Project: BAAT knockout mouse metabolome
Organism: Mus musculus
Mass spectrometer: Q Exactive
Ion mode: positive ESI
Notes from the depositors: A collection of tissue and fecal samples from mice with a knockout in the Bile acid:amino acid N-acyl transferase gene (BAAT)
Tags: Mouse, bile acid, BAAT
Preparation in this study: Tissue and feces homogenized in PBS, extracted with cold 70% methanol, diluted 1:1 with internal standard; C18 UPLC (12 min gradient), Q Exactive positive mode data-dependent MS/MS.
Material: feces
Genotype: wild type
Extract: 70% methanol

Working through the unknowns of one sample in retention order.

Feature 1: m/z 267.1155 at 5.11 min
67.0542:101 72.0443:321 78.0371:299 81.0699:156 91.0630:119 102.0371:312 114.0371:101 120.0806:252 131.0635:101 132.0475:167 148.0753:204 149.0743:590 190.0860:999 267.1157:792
Likely 3-[(2-phenylacetyl)amino]-N-(2-sulfanylethyl)propanamide, O=C(CCNC(=O)Cc1ccccc1)NCCS (C13H18N2O2S, [M+H]+). Estimated probability 0.71.
Chance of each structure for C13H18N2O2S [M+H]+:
  3-[(2-phenylacetyl)amino]-N-(2-sulfanylethyl)propanamide, O=C(CCNC(=O)Cc1ccccc1)NCCS, p=0.71
  none of these, p=0.29
Peak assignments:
  267.1157 precursor
  190.0860 C11H12NO2+ (piece *C(=O)CCNC(=O)Cc1ccccc1)
  149.0743 C5H13N2OS+ (piece *NCCC(=O)NCCS)
  148.0753 C9H10NO+ (piece *CNC(=O)Cc1ccccc1)
  132.0475 C5H10NOS+ (piece *CCC(=O)NCCS)
  131.0635 C5H11N2S+ (loss of C8H8O2)
  120.0806 C8H10N+ (loss of C5H9NO2S)
  114.0371 C5H8NS+ (loss of C8H11NO2)
  102.0371 C4H8NS+ (loss of C9H11NO2)
  81.0699 C6H9+ (loss of C7H10N2O2S)
  78.0371 C2H8NS+ (loss of C11H11NO2)
  72.0443 C3H6NO+ (loss of C10H13NOS)
  67.0542 C5H7+

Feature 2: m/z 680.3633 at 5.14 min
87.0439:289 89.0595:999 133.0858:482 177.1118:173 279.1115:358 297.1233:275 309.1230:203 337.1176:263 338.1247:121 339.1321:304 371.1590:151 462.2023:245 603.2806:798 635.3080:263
Best ion formula, uncertain: C31H50N7O10+. This spectrum alone may not be enough to confirm it. Estimated probability 0.55.
Peak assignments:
  371.1590 C20H23N2O5+
  337.1176 C19H17N2O4+
  309.1230 C18H17N2O3+
  297.1233 C17H17N2O3+
  279.1115 C17H15N2O2+
  177.1118 C8H17O4+
  133.0858 C6H13O3+
  89.0595 C4H9O2+
  87.0439 C4H7O2+

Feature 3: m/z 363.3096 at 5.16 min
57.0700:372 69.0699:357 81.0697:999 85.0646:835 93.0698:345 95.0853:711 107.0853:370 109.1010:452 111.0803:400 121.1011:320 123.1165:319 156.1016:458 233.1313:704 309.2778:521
Best ion formula, uncertain: C20H43O5+. Estimated probability 0.54.
Peak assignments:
  309.2778 C20H37O2+ (loss of 3 H2O)
  123.1165 C9H15+
  121.1011 C9H13+
  111.0803 C7H11O+
  109.1010 C8H13+
  107.0853 C8H11+
  95.0853 C7H11+
  93.0698 C7H9+
  85.0646 C5H9O+
  81.0697 C6H9+
  69.0699 C5H9+
  57.0700 C4H9+

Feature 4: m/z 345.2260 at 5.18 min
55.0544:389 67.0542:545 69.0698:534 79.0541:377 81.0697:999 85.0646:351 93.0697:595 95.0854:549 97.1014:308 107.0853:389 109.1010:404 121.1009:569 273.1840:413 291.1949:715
Precursor loses 3 H2O to 291.1949. Small ions: 121.1009 C9H13+, 109.1010 C8H13+, 107.0853 C8H11+, 97.1014 C7H13+, 95.0854 C7H11+, 93.0697 C7H9+, 85.0646 C5H9O+, 81.0697 C6H9+, 79.0541 C6H7+, 69.0698 C5H9+, 67.0542 C5H7+, 55.0544 C4H7+.

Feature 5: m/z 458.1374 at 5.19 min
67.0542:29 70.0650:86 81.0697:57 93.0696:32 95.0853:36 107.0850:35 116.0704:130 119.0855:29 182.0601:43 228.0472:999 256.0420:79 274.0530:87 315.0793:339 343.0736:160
Best ion formula, uncertain: C22H24N3O6S+. Likely class: Carboxylic acids and derivatives. Estimated probability 0.65.
Chance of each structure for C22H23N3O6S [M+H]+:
  O=C(NC(CO)C(=O)N1CCCC1C(=O)O)C1CSC(c2ccc3ccccc3c2O)=N1 (in silico), p=0.16
  none of these, p=0.84
Peak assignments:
  343.0736 C17H15N2O4S+ (loss of C5H9NO2)
  315.0793 C16H15N2O3S+ (loss of C6H9NO3)
  274.0530 C14H12NO3S+ (loss of C8H12N2O3)
  256.0420 C14H10NO2S+
  228.0472 C13H10NOS+
  182.0601 C12H8NO+
  116.0704 C5H10NO2+
  81.0697 C6H9+
  70.0650 C4H8N+

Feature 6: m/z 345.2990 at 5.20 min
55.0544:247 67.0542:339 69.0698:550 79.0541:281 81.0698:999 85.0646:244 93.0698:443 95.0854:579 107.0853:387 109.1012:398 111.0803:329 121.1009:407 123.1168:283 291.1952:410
Small ions: 123.1168 C9H15+, 121.1009 C9H13+, 111.0803 C7H11O+, 109.1012 C8H13+, 107.0853 C8H11+, 95.0854 C7H11+, 93.0698 C7H9+, 85.0646 C5H9O+, 81.0698 C6H9+, 79.0541 C6H7+, 69.0698 C5H9+, 67.0542 C5H7+, 55.0544 C4H7+.

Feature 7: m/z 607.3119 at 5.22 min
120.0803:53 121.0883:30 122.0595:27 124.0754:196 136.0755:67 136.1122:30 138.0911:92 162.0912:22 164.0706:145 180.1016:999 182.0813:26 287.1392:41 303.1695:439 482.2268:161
Ion C33H43N4O7+, likely [M+H]+ of C33H42N4O7; structure open. Estimated probability 0.81.
Peak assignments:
  482.2268 C26H32N3O6+ (loss of C7H11NO)
  303.1695 C17H23N2O3+
  287.1392 C16H19N2O3+
  180.1016 C10H14NO2+
  164.0706 C9H10NO2+
  138.0911 C8H12NO+
  136.0755 C8H10NO+
  124.0754 C7H10NO+
  120.0803 C8H10N+

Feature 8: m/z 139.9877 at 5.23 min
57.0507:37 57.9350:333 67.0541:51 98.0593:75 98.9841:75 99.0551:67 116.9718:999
Likely inorganic or metal-containing ion. A better scan would help confirm this. Estimated probability 0.78.

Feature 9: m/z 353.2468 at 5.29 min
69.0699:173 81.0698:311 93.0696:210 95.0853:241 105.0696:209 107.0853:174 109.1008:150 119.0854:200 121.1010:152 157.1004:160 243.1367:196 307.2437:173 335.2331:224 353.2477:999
Best ion formula, uncertain: C24H33O2+. Possibly formed in the source. Estimated probability 0.81.
Peak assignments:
  353.2477 precursor
  243.1367 C16H19O2+ (loss of C8H14)
  157.1004 C12H13+ (loss of C12H20O2)
  121.1010 C9H13+
  119.0854 C9H11+
  109.1008 C8H13+
  107.0853 C8H11+
  105.0696 C8H9+
  95.0853 C7H11+
  93.0696 C7H9+
  81.0698 C6H9+
  69.0699 C5H9+

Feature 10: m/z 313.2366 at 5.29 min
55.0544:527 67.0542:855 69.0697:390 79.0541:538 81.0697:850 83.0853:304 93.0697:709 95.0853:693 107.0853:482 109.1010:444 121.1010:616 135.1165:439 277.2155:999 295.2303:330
Precursor loses 2 H2O to 277.2155. Small ions: 135.1165 C10H15+, 121.1010 C9H13+, 109.1010 C8H13+, 107.0853 C8H11+, 95.0853 C7H11+, 93.0697 C7H9+, 83.0853 C6H11+, 81.0697 C6H9+, 79.0541 C6H7+, 69.0697 C5H9+, 67.0542 C5H7+, 55.0544 C4H7+.

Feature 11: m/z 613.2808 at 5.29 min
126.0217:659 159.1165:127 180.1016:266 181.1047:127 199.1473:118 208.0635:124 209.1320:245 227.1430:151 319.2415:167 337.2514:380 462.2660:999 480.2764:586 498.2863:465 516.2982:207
Composition C26H49N2O10S2+; not identified further. Likely class: Steroids and steroid derivatives. Estimated probability 0.97.
Peak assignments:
  516.2982 C26H46NO7S+ (loss of H3NO3S)
  227.1430 C16H19O+
  208.0635 C7H14NO4S+
  199.1473 C15H19+
  180.1016 C10H14NO2+
  159.1165 C12H15+
  126.0217 C2H8NO3S+

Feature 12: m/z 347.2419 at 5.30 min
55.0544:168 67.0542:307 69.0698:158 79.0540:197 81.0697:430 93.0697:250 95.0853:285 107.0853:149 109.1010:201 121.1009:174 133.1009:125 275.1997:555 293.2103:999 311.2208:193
Ion C18H35O6+, likely [M+H]+ of C18H34O6; structure open. Estimated probability 0.98.
Chance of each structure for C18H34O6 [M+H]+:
  Phloionic acid, O=C(O)CCCCCCCC(O)C(O)CCCCCCCC(=O)O, p=0.30
  none of these, p=0.70
Peak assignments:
  311.2208 C18H31O4+ (loss of 2 H2O)
  293.2103 C18H29O3+ (loss of 3 H2O)
  275.1997 C18H27O2+ (loss of H8O4)
  133.1009 C10H13+
  121.1009 C9H13+
  109.1010 C8H13+
  107.0853 C8H11+
  95.0853 C7H11+
  93.0697 C7H9+
  81.0697 C6H9+
  79.0540 C6H7+
  69.0698 C5H9+
  67.0542 C5H7+
  55.0544 C4H7+

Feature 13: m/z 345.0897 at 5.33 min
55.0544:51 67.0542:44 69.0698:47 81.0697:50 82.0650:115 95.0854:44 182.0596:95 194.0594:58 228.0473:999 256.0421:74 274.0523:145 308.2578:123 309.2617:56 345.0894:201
Ion C17H17N2O4S+, likely [M+H]+ of C17H16N2O4S; structure open. Estimated probability 0.81.
Peak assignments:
  345.0894 precursor
  274.0523 C14H12NO3S+ (loss of C3H5NO)
  256.0421 C14H10NO2S+ (loss of C3H7NO2)
  228.0473 C13H10NOS+ (loss of C4H7NO3)
  194.0594 C13H8NO+ (loss of C4H9NO3S)
  182.0596 C12H8NO+ (loss of C5H9NO3S)
  95.0854 C7H11+
  82.0650 C5H8N+
  81.0697 C6H9+
  69.0698 C5H9+
  67.0542 C5H7+
  55.0544 C4H7+

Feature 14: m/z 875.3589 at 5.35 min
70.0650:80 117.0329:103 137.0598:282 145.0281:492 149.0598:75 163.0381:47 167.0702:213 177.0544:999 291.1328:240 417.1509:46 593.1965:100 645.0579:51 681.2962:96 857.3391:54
Small ions: 167.0702 C9H11O3+, 137.0598 C8H9O2+, 70.0650 C4H8N+.

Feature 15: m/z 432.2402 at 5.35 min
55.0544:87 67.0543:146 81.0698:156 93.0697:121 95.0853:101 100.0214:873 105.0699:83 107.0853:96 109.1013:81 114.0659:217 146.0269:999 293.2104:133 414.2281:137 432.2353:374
Best ion formula, uncertain: C21H38NO6S+. A better scan would help confirm this. Estimated probability 0.63.
Peak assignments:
  293.2104 C18H29O3+ (loss of C3H9NO3S)
  146.0269 C5H8NO2S+
  109.1013 C8H13+
  107.0853 C8H11+
  105.0699 C8H9+
  100.0214 C4H6NS+
  95.0853 C7H11+
  93.0697 C7H9+
  81.0698 C6H9+
  67.0543 C5H7+
  55.0544 C4H7+

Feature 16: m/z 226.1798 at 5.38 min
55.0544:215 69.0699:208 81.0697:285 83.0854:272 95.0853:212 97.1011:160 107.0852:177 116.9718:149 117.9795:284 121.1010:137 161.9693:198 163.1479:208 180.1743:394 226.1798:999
Best ion formula, uncertain: C13H24NO2+. Estimated probability 0.81.
Chance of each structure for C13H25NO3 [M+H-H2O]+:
  13-amino-13-oxotridecanoic acid, NC(=O)CCCCCCCCCCCC(=O)O (in silico), p=0.11
  none of these, p=0.89
Peak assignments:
  226.1798 precursor
  180.1743 C12H22N+ (loss of CH2O2)
  163.1479 C12H19+ (loss of CH5NO2)
  121.1010 C9H13+ (loss of C4H11NO2)
  107.0852 C8H11+ (loss of C5H13NO2)
  97.1011 C7H13+ (loss of C6H11NO2)
  95.0853 C7H11+ (loss of C6H13NO2)
  83.0854 C6H11+ (loss of C7H13NO2)
  81.0697 C6H9+ (loss of C7H15NO2)
  69.0699 C5H9+ (loss of C8H15NO2)
  55.0544 C4H7+ (loss of C9H17NO2)

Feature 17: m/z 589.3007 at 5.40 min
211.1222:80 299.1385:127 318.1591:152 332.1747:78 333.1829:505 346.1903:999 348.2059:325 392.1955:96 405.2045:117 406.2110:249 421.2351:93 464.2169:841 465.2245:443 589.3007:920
Ion C33H41N4O6+, likely [M+H]+ of C33H40N4O6; structure open. Estimated probability 0.85.
Chance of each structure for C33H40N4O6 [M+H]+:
  CC=C1C(=CC2=NC(=Cc3[nH]c(CC4NC(=O)C(CC)=C4C)c(C)c3CCC(=O)O)C(CCC(=O)O)=C2C)NC(=O)C1C (in silico), p=0.10
  none of these, p=0.90
Peak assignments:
  589.3007 precursor
  464.2169 C26H30N3O5+ (loss of C7H11NO)
  406.2110 C24H28N3O3+ (loss of C9H13NO3)
  405.2045 C26H29O4+ (loss of C7H12N4O2)
  392.1955 C23H26N3O3+ (loss of C10H15NO3)
  348.2059 C22H26N3O+
  346.1903 C22H24N3O+
  333.1829 C21H23N3O+•
  332.1747 C21H22N3O+
  318.1591 C20H20N3O+
  299.1385 C17H19N2O3+
  211.1222 C14H15N2+

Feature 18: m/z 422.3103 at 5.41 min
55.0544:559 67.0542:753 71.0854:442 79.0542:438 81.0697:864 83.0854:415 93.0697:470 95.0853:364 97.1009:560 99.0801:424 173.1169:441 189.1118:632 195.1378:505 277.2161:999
Likely the lipid MG 18:1;O3 (C21H40O7, [M+NH4]+). Estimated probability 0.83.
Peak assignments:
  277.2161 C18H29O2+ (loss of C3H15NO5)
  195.1378 C12H19O2+
  189.1118 C9H17O4+
  173.1169 C9H17O3+
  99.0801 C6H11O+
  97.1009 C7H13+
  95.0853 C7H11+
  93.0697 C7H9+
  83.0854 C6H11+
  81.0697 C6H9+
  79.0542 C6H7+
  71.0854 C5H11+
  67.0542 C5H7+
  55.0544 C4H7+

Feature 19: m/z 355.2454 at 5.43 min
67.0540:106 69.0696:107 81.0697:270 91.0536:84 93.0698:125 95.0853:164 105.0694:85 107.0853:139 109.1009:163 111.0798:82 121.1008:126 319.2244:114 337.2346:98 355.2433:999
Precursor loses H2O to 337.2346, 2 H2O to 319.2244. Small ions: 121.1008 C9H13+, 109.1009 C8H13+, 107.0853 C8H11+, 105.0694 C8H9+, 95.0853 C7H11+, 93.0698 C7H9+, 91.0536 C7H7+, 81.0697 C6H9+, 69.0696 C5H9+, 67.0540 C5H7+.

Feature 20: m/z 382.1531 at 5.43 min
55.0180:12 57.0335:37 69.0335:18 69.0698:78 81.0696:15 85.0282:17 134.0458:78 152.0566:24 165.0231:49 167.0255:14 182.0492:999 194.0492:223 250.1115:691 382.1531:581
Likely CSc1nc(NCC=C(C)C)c2ncn(C3OC(CO)C(O)C3O)c2n1 (C16H23N5O4S, [M+H]+). Estimated probability 0.78.
Chance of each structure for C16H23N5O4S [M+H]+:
  CSc1nc(NCC=C(C)C)c2ncn(C3OC(CO)C(O)C3O)c2n1, p=0.78
  none of these, p=0.22
Peak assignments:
  382.1531 precursor
  250.1115 C11H16N5S+ (piece *n1cnc2c(NCC=C(C)C)nc(SC)nc21)
  194.0492 C7H8N5S+ (loss of C9H16O4)
  182.0492 C6H8N5S+
  165.0231 C6H5N4S+
  134.0458 C5H4N5+
  69.0698 C5H9+ (piece *CC=C(C)C)

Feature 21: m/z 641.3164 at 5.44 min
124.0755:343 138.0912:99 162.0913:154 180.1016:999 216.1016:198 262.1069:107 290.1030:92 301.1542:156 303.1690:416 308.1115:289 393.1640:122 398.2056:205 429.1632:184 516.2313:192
Small ions: 138.0912 C8H12NO+, 124.0755 C7H10NO+.

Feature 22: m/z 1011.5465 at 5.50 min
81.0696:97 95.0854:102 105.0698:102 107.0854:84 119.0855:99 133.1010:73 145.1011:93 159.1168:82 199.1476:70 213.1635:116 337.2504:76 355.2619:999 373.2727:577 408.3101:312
Small ions: 159.1168 C12H15+, 145.1011 C11H13+, 133.1010 C10H13+, 119.0855 C9H11+, 107.0854 C8H11+, 105.0698 C8H9+, 95.0854 C7H11+, 81.0696 C6H9+.

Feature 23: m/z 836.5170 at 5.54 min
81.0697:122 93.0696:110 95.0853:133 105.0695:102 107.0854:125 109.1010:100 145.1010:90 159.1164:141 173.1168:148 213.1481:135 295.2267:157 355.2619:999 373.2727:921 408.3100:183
Small ions: 173.1168 C9H17O3+, 159.1164 C12H15+, 145.1010 C11H13+, 109.1010 C8H13+, 107.0854 C8H11+, 105.0695 C8H9+, 95.0853 C7H11+, 93.0696 C7H9+, 81.0697 C6H9+.

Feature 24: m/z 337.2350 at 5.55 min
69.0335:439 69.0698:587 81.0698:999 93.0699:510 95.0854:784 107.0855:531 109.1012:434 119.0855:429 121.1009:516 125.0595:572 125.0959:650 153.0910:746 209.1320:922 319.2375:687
Best ion formula, uncertain: C18H34NaO4+. Another ion of the same compound would help confirm this. Estimated probability 0.86.
Peak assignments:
  153.0910 C9H13O2+ (loss of C9H21NaO2)
  125.0959 C8H13O+
  125.0595 C7H9O2+
  121.1009 C9H13+
  119.0855 C9H11+
  109.1012 C8H13+
  107.0855 C8H11+
  95.0854 C7H11+
  93.0699 C7H9+
  81.0698 C6H9+
  69.0698 C5H9+
  69.0335 C4H5O+

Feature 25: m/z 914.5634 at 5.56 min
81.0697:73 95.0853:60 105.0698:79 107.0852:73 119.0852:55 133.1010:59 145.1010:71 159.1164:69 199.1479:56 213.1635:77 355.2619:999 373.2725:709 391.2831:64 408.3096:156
Small ions: 159.1164 C12H15+, 145.1010 C11H13+, 133.1010 C10H13+, 119.0852 C9H11+, 107.0852 C8H11+, 105.0698 C8H9+, 95.0853 C7H11+, 81.0697 C6H9+.

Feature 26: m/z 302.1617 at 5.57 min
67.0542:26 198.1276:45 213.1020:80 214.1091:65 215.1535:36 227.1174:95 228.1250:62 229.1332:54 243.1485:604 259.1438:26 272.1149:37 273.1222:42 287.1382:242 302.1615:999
Unknown.

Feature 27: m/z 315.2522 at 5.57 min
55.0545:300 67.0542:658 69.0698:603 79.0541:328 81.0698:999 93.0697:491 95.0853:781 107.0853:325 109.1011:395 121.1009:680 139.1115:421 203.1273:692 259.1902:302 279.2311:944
Tentatively the lipid FA 18:1;O2 (C18H34O4, [M+H]+). Estimated probability 0.55.
Peak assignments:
  279.2311 C18H31O2+ (loss of 2 H2O)
  259.1902 C14H27O4+ (loss of C4H8)
  203.1273 C10H19O4+ (loss of C8H16)
  139.1115 C9H15O+ (loss of C9H20O3)
  121.1009 C9H13+ (loss of C9H22O4)
  109.1011 C8H13+
  107.0853 C8H11+
  95.0853 C7H11+
  93.0697 C7H9+
  81.0698 C6H9+
  79.0541 C6H7+
  69.0698 C5H9+
  67.0542 C5H7+
  55.0545 C4H7+

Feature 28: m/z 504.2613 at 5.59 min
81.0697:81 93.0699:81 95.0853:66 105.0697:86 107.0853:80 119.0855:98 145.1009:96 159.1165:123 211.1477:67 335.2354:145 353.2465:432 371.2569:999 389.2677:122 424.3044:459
Composition C24H42NO8S+; not identified further.

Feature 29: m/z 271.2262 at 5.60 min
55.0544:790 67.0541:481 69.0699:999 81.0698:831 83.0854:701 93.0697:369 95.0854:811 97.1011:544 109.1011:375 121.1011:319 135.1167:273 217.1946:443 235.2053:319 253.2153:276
Composition C16H31O3+; not identified further. Estimated probability 1.00.
Peak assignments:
  253.2153 C16H29O2+ (loss of H2O)
  235.2053 C16H27O+ (loss of 2 H2O)
  217.1946 C16H25+ (loss of 3 H2O)
  135.1167 C10H15+ (loss of C6H16O3)
  121.1011 C9H13+ (loss of C7H18O3)
  109.1011 C8H13+ (loss of C8H18O3)
  97.1011 C7H13+ (loss of C9H18O3)
  95.0854 C7H11+ (loss of C9H20O3)
  93.0697 C7H9+ (loss of C9H22O3)
  83.0854 C6H11+ (loss of C10H20O3)
  81.0698 C6H9+ (loss of C10H22O3)
  69.0699 C5H9+
  67.0541 C5H7+
  55.0544 C4H7+
